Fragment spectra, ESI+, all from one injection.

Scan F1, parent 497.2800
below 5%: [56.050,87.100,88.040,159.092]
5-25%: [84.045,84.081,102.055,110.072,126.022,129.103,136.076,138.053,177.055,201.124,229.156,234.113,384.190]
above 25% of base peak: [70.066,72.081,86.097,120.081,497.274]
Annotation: Low-mass fragments fit 136.076 C8H10NO+, 120.081 C8H10N+, 110.072 C5H8N3+, 102.055 C4H8NO2+, 86.097 C5H12N+, 84.081 C5H10N+, 84.045 C4H6NO+, 72.081 C4H10N+, 70.066 C4H8N+. RT = 3.1 min

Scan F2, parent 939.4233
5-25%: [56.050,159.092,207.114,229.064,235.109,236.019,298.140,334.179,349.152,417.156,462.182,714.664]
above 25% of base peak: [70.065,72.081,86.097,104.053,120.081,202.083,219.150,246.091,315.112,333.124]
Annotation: Low-mass fragments fit 159.092 C10H11N2+, 120.081 C8H10N+, 86.097 C5H12N+, 72.081 C4H10N+, 70.065 C4H8N+, 56.050 C3H6N+. RT = 3.3 min

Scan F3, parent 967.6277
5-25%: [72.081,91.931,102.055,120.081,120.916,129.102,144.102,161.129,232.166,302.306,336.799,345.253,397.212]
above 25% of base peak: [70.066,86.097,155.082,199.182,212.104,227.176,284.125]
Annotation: Low-mass fragments fit 161.129 C7H17N2O2+, 155.082 C7H11N2O2+, 144.102 C7H14NO2+, 120.081 C8H10N+, 102.055 C4H8NO2+, 86.097 C5H12N+, 72.081 C4H10N+, 70.066 C4H8N+. RT = 3.4 min

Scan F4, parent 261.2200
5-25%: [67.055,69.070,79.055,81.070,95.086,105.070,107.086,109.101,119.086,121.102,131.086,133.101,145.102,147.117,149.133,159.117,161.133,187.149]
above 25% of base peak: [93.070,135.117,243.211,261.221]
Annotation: Low-mass fragments fit 161.133 C12H17+, 159.117 C12H15+, 149.133 C11H17+, 147.117 C11H15+, 145.102 C11H13+, 135.117 C10H15+, 133.101 C10H13+, 131.086 C10H11+, 121.102 C9H13+, 119.086 C9H11+, 109.101 C8H13+, 107.086 C8H11+, 105.070 C8H9+, 95.086 C7H11+, 93.070 C7H9+, 81.070 C6H9+, 79.055 C6H7+, 69.070 C5H9+, 67.055 C5H7+. RT = 4.3 min

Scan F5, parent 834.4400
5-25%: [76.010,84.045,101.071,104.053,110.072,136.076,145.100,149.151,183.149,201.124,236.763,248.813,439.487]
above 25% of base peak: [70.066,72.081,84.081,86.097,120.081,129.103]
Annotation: Low-mass fragments fit 136.076 C8H10NO+, 120.081 C8H10N+, 110.072 C5H8N3+, 101.071 C4H9N2O+, 86.097 C5H12N+, 84.081 C5H10N+, 84.045 C4H6NO+, 72.081 C4H10N+, 70.066 C4H8N+. RT = 4.4 min

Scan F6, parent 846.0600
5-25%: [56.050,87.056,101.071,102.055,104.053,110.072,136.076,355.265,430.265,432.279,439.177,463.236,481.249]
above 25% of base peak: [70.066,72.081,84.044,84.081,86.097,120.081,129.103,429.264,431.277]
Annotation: Low-mass fragments fit 136.076 C8H10NO+, 120.081 C8H10N+, 110.072 C5H8N3+, 102.055 C4H8NO2+, 101.071 C4H9N2O+, 87.056 C3H7N2O+, 86.097 C5H12N+, 84.081 C5H10N+, 84.044 C4H6NO+, 72.081 C4H10N+, 70.066 C4H8N+, 56.050 C3H6N+. RT = 4.5 min

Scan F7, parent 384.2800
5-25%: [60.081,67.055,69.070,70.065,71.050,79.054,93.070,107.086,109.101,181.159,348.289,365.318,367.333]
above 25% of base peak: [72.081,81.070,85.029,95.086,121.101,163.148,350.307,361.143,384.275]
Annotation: Low-mass fragments fit 163.148 C12H19+, 121.101 C9H13+, 109.101 C8H13+, 107.086 C8H11+, 95.086 C7H11+, 93.070 C7H9+, 85.029 C4H5O2+, 81.070 C6H9+, 79.054 C6H7+, 72.081 C4H10N+, 71.050 C4H7O+, 70.065 C4H8N+, 69.070 C5H9+, 67.055 C5H7+, 60.081 C3H10N+. RT = 4.8 min

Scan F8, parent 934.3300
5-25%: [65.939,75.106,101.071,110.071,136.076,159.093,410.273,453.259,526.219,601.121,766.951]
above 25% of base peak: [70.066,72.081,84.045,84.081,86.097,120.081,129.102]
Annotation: Low-mass fragments fit 159.093 C10H11N2+, 136.076 C8H10NO+, 120.081 C8H10N+, 110.071 C5H8N3+, 101.071 C4H9N2O+, 86.097 C5H12N+, 84.081 C5H10N+, 84.045 C4H6NO+, 72.081 C4H10N+, 70.066 C4H8N+. RT = 5.1 min

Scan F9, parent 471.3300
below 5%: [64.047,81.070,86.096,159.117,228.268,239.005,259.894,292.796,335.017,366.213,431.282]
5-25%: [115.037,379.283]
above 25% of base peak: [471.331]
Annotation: Low-mass fragments fit 159.117 C12H15+, 86.096 C5H12N+, 81.070 C6H9+. RT = 5.2 min

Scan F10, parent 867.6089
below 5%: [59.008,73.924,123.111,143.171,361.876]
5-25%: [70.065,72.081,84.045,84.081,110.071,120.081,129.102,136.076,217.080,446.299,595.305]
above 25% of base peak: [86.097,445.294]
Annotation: Low-mass fragments fit 136.076 C8H10NO+, 120.081 C8H10N+, 110.071 C5H8N3+, 86.097 C5H12N+, 84.081 C5H10N+, 84.045 C4H6NO+, 72.081 C4H10N+, 70.065 C4H8N+. RT = 5.6 min

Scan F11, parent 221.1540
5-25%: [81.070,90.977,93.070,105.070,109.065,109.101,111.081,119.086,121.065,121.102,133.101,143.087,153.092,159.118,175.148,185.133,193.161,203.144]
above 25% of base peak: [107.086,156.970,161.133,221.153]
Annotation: Ion C14H21O2+, likely [M+H]+ of C14H20O2; structure open. RT = 5.6 min.
Fragment ions: 221.153 C14H21O2+ (precursor); 203.144 C14H19O+; 185.133 C14H17+; 175.148 C13H19+; 161.133 C12H17+; 159.118 C12H15+; 153.092 C9H13O2+; 143.087 C11H11+; 133.101 C10H13+; 121.102 C9H13+; 121.065 C8H9O+; 119.086 C9H11+; 111.081 C7H11O+; 109.101 C8H13+; 109.065 C7H9O+; 107.086 C8H11+; 105.070 C8H9+; 93.070 C7H9+; 81.070 C6H9+

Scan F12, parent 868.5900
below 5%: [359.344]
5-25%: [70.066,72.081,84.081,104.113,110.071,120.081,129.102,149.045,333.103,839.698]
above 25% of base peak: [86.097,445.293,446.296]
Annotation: Low-mass fragments fit 120.081 C8H10N+, 110.071 C5H8N3+, 86.097 C5H12N+, 84.081 C5H10N+, 72.081 C4H10N+, 70.066 C4H8N+. RT = 5.7 min

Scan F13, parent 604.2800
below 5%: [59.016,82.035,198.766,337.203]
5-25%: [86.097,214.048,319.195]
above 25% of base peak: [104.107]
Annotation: Low-mass fragments fit 104.107 C5H14NO+, 86.097 C5H12N+. Ranked ion formulas (unconfirmed): C28H46NO11S+ (score 0.08, explains 82%). RT = 5.9 min

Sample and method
Source: Mus musculus
Acquired on: Q Exactive
Study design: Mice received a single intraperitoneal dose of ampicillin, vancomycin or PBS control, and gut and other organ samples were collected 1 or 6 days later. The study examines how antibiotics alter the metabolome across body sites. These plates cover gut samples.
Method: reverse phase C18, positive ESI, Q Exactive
Material: ileum
Extract: methanol-water (1:1)
Study: ABX 3D Mouse Plates 1-16
Tags: 3DMouse
